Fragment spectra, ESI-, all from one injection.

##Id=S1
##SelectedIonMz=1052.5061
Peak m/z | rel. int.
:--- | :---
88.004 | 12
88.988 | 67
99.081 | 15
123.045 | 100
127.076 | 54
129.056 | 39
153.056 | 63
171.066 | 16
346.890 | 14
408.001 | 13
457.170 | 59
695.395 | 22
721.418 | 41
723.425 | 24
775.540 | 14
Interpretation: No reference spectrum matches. Formula: undetermined. By mass alone: 153.056 C8H9O3-, 129.056 C6H9O3-, 123.045 C7H7O2-, 99.081 C6H11O-. Energy setting: 27.5.

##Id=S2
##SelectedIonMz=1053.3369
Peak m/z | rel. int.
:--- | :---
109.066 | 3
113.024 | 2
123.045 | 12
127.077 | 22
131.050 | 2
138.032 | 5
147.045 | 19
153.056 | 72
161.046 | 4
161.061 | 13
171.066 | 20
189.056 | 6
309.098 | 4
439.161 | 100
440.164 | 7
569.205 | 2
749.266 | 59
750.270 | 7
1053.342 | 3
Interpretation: Assigned ions: 749.266 C30H50ClO19-, 439.161 C15H32ClO12-, 171.066 C8H11O4-, 153.056 C8H9O3-, 147.045 C9H7O2-, 127.077 C7H11O2-. Ion C49H62ClO23-, likely [M+Cl]- of C49H62O23; structure open. Energy setting: 27.5.
Structure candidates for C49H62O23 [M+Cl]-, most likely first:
CC(C)CC(CC(=O)OCc1ccc(OC2OC(CO)C(O)C(O)C2O)cc1)(OC1OC(COC(=O)C=Cc2ccccc2)C(O)C(O)C1O)C(=O)OCc1ccc(OC2OC(CO)C(O)C(O)C2O)cc1, p=38%
CC(C)CC(CC(=O)OCc1ccc(OC2OC(CO)C(O)C(O)C2O)cc1)(OC1OC(CO)C(O)C(OC(=O)C=Cc2ccccc2)C1O)C(=O)OCc1ccc(OC2OC(CO)C(O)C(O)C2O)cc1, p=9%
CC(C)CC(CC(=O)OCc1ccc(OC2OC(CO)C(O)C(O)C2O)cc1)(OC1OC(CO)C(OC(=O)C=Cc2ccccc2)C(O)C1O)C(=O)OCc1ccc(OC2OC(CO)C(O)C(O)C2O)cc1, p=6%
none of these, p=47%

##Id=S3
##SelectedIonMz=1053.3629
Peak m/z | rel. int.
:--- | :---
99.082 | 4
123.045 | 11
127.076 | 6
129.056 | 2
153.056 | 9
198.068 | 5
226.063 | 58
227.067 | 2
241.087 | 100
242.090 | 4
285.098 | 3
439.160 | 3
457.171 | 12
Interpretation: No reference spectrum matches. Formula: undetermined. By mass alone: 153.056 C8H9O3-, 127.076 C7H11O2-, 123.045 C7H7O2-. Energy setting: 27.5.

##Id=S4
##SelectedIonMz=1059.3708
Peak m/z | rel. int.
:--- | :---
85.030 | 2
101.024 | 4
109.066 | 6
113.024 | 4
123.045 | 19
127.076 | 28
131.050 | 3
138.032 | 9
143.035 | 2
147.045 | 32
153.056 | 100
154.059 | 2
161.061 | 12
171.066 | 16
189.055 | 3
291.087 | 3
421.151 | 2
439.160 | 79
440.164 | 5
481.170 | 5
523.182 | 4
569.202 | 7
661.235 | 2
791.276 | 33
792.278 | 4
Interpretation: Fragments: 153.056 C8H9O3-, 147.045 C9H7O2-, 127.076 C7H11O2-. Tentatively Gymnoside VII, CC(=O)OCC1OC(OC(CC(=O)OCc2ccc(OC3OC(CO)C(O)C(O)C3O)cc2)(CC(C)C)C(=O)OCc2ccc(OC3OC(CO)C(O)C(O)C3O)cc2)C(O)C(OC(=O)C=Cc2ccccc2)C1O or a related isomer (C51H64O24, [M-H]-). Energy setting: 27.5.
Structure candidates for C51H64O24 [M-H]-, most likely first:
Gymnoside VII, CC(=O)OCC1OC(OC(CC(=O)OCc2ccc(OC3OC(CO)C(O)C(O)C3O)cc2)(CC(C)C)C(=O)OCc2ccc(OC3OC(CO)C(O)C(O)C3O)cc2)C(O)C(OC(=O)C=Cc2ccccc2)C1O, p=18%
Gymnoside IX, CC(=O)OCC1OC(OC(CC(=O)OCc2ccc(OC3OC(CO)C(O)C(O)C3O)cc2)(CC(C)C)C(=O)OCc2ccc(OC3OC(CO)C(O)C(O)C3O)cc2)C(O)C(O)C1OC(=O)C=Cc1ccccc1, p=7%
none of these, p=75%

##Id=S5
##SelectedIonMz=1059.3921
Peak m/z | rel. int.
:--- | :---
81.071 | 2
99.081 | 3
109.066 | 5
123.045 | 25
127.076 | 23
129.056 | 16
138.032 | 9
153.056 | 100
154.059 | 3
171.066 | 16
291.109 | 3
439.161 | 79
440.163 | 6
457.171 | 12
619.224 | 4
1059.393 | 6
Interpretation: Main product ions: 171.066 C8H11O4-, 153.056 C8H9O3-, 129.056 C6H9O3-, 127.076 C7H11O2-, 123.045 C7H7O2-, 109.066 C7H9O-. Ion C48H67O26-, likely [M-H]- of C48H68O26; structure open. Energy setting: 27.5.

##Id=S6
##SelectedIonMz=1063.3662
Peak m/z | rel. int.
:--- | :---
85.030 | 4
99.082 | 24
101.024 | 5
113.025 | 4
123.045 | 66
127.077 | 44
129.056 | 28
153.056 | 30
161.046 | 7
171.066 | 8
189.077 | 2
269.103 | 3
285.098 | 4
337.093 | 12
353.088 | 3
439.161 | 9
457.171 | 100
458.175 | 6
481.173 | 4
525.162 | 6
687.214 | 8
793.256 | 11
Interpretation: Peaks explained: 171.066 C8H11O4-, 153.056 C8H9O3-, 129.056 C6H9O3-, 127.077 C7H11O2-, 123.045 C7H7O2-, 99.082 C6H11O-. Best ion formula, uncertain: C50H63O25-. Energy setting: 27.5.
Structure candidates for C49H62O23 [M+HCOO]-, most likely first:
CC(C)CC(CC(=O)OCc1ccc(OC2OC(CO)C(O)C(O)C2O)cc1)(OC1OC(COC(=O)C=Cc2ccccc2)C(O)C(O)C1O)C(=O)OCc1ccc(OC2OC(CO)C(O)C(O)C2O)cc1, p=20%
CC(C)CC(CC(=O)OCc1ccc(OC2OC(CO)C(O)C(O)C2O)cc1)(OC1OC(CO)C(OC(=O)C=Cc2ccccc2)C(O)C1O)C(=O)OCc1ccc(OC2OC(CO)C(O)C(O)C2O)cc1, p=5%
CC(C)CC(CC(=O)OCc1ccc(OC2OC(CO)C(O)C(O)C2O)cc1)(OC1OC(CO)C(O)C(OC(=O)C=Cc2ccccc2)C1O)C(=O)OCc1ccc(OC2OC(CO)C(O)C(O)C2O)cc1, p=3%
none of these, p=72%

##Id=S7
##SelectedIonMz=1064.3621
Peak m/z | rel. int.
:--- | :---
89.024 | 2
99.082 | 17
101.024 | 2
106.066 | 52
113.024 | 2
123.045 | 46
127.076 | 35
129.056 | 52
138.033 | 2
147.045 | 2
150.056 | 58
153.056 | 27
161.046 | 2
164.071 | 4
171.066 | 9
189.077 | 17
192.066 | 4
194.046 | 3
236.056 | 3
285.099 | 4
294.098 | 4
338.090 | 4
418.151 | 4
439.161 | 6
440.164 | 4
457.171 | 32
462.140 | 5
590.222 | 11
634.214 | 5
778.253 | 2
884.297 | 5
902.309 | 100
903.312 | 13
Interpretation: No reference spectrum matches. Formula: undetermined. By mass alone: 150.056 C8H8NO2-, 129.056 C6H9O3-, 127.076 C7H11O2-, 123.045 C7H7O2-, 106.066 C7H8N-, 99.082 C6H11O-. Energy setting: 27.5.

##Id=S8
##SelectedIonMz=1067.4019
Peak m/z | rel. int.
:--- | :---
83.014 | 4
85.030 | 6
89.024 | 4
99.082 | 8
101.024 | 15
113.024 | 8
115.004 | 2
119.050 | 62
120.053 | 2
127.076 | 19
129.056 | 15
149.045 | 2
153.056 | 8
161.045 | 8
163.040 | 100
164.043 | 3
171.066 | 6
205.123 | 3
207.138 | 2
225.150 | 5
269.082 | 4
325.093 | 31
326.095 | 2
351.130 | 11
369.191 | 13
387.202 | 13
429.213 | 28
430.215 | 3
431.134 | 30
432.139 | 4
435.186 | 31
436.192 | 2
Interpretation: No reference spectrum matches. Formula: undetermined. By mass alone: 129.056 C6H9O3-, 127.076 C7H11O2-, 119.050 C8H7O-, 113.024 C5H5O3-, 101.024 C4H5O3-, 99.082 C6H11O-, 85.030 C4H5O2-. Energy setting: 27.5.

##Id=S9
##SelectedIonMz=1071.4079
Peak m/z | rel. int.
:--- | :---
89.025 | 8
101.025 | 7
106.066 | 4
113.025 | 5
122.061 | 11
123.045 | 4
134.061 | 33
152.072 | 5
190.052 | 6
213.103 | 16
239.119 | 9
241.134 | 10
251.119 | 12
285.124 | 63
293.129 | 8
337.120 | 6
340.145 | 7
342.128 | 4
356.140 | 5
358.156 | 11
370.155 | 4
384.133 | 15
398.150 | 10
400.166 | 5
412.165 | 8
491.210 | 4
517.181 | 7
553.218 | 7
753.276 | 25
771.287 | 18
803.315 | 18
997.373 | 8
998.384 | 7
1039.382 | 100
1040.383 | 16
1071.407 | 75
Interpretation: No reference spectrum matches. Formula: undetermined. By mass alone: 134.061 C8H8NO-, 113.025 C5H5O3-, 101.025 C4H5O3-, 89.025 C3H5O3-. Energy setting: 27.5.

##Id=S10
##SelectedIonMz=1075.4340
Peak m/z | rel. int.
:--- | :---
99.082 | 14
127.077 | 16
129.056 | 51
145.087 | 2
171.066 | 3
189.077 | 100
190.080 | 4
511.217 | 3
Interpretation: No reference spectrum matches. Formula: undetermined. By mass alone: 129.056 C6H9O3-, 127.077 C7H11O2-, 99.082 C6H11O-. Energy setting: 27.5.

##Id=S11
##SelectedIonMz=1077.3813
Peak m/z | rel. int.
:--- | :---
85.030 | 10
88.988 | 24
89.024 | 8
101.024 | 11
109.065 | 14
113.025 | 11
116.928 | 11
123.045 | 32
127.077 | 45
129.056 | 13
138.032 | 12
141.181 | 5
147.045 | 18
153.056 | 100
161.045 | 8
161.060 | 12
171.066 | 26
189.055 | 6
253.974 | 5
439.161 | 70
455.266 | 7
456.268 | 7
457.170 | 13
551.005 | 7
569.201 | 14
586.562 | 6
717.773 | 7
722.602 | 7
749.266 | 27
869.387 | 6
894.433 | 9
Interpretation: Peaks explained: 439.161 C21H27O10-, 153.056 C8H9O3-. Best ion formula, uncertain: C51H65O25-. Energy setting: 27.5.

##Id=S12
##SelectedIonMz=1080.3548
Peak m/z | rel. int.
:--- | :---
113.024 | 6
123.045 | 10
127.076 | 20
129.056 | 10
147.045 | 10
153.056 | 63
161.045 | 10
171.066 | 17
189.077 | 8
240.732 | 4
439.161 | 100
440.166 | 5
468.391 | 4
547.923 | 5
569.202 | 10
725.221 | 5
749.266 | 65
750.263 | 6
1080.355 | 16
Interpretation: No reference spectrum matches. Formula: undetermined. By mass alone: 153.056 C8H9O3-, 129.056 C6H9O3-, 127.076 C7H11O2-, 123.045 C7H7O2-, 113.024 C5H5O3-. Energy setting: 27.5.

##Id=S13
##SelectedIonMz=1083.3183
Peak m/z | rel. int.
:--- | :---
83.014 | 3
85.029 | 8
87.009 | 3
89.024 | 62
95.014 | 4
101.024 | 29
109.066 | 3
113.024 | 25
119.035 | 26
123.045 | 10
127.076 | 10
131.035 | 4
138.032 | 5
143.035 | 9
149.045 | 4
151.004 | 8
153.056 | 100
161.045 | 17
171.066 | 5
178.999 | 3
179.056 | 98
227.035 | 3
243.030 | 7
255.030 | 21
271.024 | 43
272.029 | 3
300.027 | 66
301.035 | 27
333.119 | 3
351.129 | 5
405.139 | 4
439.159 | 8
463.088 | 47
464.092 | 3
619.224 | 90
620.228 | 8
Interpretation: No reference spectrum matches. Formula: undetermined. By mass alone: 127.076 C7H11O2-, 123.045 C7H7O2-, 113.024 C5H5O3-, 101.024 C4H5O3-, 89.024 C3H5O3-, 85.029 C4H5O2-. Possible markers: 113.024 (hexuronic acid or hexose fragment), 89.024 (lactate). Energy setting: 27.5.

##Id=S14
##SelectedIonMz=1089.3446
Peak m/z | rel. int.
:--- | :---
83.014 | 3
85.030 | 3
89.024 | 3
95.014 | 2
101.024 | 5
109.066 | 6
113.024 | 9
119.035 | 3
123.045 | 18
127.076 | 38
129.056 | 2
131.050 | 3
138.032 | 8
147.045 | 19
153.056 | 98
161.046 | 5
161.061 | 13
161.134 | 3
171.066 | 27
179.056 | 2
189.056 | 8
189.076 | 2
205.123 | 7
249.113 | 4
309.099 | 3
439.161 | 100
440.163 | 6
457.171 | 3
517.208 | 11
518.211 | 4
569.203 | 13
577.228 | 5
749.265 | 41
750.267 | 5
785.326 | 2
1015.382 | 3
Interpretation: Fragments: 171.066 C8H11O4-, 161.061 C10H9O2-, 153.056 C8H9O3-, 147.045 C9H7O2-, 127.076 C7H11O2-, 123.045 C7H7O2-. Ion C51H61O26-, likely [M-H]- of C51H62O26; structure open. Energy setting: 27.5.

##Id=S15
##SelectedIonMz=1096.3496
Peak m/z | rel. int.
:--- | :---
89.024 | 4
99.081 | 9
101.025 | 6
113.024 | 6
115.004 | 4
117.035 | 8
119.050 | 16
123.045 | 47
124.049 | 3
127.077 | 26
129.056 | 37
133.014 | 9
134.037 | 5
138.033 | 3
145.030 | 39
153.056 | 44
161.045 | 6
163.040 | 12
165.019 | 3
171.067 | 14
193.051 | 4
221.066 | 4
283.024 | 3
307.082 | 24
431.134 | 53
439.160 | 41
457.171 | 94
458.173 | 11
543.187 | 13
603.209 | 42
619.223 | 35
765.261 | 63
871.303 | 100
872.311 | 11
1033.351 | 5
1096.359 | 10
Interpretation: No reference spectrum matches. Formula: undetermined. By mass alone: 153.056 C8H9O3-, 129.056 C6H9O3-, 127.077 C7H11O2-, 123.045 C7H7O2-, 117.035 C8H5O-, 113.024 C5H5O3-, 101.025 C4H5O3-, 99.081 C6H11O-. Energy setting: 27.5.

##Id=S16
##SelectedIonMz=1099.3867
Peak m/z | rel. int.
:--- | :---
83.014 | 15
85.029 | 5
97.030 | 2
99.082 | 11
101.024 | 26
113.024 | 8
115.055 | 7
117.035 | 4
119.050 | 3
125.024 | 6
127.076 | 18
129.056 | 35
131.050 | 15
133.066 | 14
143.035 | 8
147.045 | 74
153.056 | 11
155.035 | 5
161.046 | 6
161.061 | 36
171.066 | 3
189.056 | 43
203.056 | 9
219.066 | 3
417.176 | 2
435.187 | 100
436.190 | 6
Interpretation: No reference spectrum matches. Formula: undetermined. By mass alone: 133.066 C9H9O-, 131.050 C9H7O-, 129.056 C6H9O3-, 127.076 C7H11O2-, 113.024 C5H5O3-, 101.024 C4H5O3-, 99.082 C6H11O-, 83.014 C4H3O2-. Energy setting: 27.5.

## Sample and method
Organism listed for the study: Bletilla striata
Acquired on: Q Exactive
Study: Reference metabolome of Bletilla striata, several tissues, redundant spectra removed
